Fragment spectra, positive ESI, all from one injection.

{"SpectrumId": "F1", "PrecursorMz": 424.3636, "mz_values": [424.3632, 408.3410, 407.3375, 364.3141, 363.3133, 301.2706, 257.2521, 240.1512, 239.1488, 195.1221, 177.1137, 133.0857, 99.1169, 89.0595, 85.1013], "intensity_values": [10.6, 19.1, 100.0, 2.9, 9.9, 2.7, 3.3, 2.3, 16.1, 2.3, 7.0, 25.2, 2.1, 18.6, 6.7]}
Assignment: Likely Laureth-5, CCCCCCCCCCCCOCCOCCOCCOCCOCCO or a close isomer (C22H46O6, [M+NH4]+). (p = 0.80). RT 6.5 min.
Peak formulas, by exact mass: 85.1013 C6H13+; 239.1488 C10H23O6+; 407.3375 C22H47O6+ (NH3 lost); 424.3632 precursor
Chance of each structure for C22H46O6 [M+NH4]+: Laureth-5, CCCCCCCCCCCCOCCOCCOCCOCCOCCO 80%; CCCCCCCCC(C)CCOCCOCCOCCOCCOCCO 3%; not listed 17%

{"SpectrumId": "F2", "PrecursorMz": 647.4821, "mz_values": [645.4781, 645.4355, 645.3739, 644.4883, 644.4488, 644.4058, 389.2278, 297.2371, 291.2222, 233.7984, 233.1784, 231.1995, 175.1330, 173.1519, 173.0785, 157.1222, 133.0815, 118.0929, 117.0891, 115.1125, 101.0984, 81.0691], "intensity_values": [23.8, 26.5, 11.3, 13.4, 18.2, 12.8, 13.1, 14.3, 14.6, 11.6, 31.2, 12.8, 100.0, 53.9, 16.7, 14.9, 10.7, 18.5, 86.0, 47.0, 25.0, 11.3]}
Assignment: Low-mass fragments fit 157.1222 C9H17O2+, 81.0691 C6H9+. RT 8.7 min.

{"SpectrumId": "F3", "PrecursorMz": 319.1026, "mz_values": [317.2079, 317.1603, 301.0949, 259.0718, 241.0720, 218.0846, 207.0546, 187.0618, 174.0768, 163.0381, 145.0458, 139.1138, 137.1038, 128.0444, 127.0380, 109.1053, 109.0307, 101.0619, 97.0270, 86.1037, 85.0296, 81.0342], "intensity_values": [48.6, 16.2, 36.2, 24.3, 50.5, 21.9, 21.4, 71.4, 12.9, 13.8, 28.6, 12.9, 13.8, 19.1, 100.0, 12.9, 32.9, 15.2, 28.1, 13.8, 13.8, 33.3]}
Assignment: Ion formula probably C13H19O9+. RT 6.2 min.

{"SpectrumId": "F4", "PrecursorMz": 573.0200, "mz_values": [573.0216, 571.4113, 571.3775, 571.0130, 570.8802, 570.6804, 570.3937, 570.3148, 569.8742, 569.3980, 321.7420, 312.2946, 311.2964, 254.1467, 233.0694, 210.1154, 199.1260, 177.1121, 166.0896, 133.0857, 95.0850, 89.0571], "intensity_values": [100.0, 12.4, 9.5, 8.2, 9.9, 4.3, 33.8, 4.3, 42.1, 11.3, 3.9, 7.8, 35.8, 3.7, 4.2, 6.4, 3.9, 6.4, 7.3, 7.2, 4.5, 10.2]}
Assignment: Low-mass fragments fit 133.0857 C6H13O3+, 95.0850 C7H11+. Often a marker: 133.0857 (polyethylene glycol unit); isomers are possible. RT 7.5 min.

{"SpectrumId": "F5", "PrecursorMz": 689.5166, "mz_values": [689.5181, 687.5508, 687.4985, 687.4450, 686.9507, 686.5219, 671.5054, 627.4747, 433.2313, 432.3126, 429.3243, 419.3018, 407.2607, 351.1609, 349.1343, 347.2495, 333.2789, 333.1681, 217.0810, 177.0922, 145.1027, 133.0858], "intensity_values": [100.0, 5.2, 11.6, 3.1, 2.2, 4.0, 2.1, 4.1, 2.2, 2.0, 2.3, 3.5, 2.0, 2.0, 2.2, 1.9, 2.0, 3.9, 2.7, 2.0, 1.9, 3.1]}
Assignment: Ion formula probably C36H74NaO10+. This ion alone may not settle the call. RT 8.2 min.

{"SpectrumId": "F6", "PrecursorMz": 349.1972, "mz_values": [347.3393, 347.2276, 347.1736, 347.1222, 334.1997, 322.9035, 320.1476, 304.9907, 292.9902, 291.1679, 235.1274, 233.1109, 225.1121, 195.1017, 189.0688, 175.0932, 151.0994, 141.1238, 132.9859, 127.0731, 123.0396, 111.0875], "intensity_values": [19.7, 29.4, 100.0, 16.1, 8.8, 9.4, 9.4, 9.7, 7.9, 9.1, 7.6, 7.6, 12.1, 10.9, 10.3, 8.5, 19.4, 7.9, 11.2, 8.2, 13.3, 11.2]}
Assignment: No confident match or formula. RT 10.2 min.

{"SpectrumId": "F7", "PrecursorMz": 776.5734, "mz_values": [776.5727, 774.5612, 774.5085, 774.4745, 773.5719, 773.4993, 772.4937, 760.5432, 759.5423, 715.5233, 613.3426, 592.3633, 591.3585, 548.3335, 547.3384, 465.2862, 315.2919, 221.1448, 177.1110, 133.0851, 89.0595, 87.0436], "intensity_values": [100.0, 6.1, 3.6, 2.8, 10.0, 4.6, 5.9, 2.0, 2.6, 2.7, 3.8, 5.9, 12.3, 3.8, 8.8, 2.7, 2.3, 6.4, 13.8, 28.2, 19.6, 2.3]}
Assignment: C38H82NO14+; most likely C38H78O14 as [M+NH4]+. No structure assigned. (p = 0.74). RT 6.3 min.
Peak formulas, by exact mass: 87.0436 C4H7O2+; 89.0595 C4H9O2+; 133.0851 C6H13O3+; 177.1110 C8H17O4+; 591.3585 C26H55O14+; 760.5432 C37H78NO14+ (CH4 lost); 776.5727 precursor
Chance of each structure for C38H78O14 [M+NH4]+: CCCCCCCCCCCCOCCOCCOCCOCCOCCOCCOCCOCCOCCOCCOCCOCCOCCO 31%; not listed 69%

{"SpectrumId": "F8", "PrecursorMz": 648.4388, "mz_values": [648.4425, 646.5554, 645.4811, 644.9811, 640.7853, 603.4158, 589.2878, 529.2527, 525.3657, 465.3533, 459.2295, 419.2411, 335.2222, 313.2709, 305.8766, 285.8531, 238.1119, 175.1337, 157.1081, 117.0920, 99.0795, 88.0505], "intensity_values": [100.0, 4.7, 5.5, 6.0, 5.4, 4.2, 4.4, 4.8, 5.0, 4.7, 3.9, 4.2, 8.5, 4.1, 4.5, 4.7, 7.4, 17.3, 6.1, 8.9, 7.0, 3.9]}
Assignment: Mass differences fit CH3NO to 603.4158. Low-mass fragments fit 157.1081 C6H13N4O+. RT 9.3 min.

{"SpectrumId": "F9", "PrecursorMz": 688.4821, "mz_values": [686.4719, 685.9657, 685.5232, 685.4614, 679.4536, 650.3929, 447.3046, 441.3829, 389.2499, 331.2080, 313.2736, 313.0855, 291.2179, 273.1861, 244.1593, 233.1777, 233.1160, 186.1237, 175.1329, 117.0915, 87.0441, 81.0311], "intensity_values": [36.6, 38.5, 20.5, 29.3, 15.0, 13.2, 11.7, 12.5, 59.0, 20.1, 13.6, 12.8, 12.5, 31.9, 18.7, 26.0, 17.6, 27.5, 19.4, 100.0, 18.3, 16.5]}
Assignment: Low-mass fragments fit 117.0915 C6H13O2+, 87.0441 C4H7O2+. RT 7.8 min.
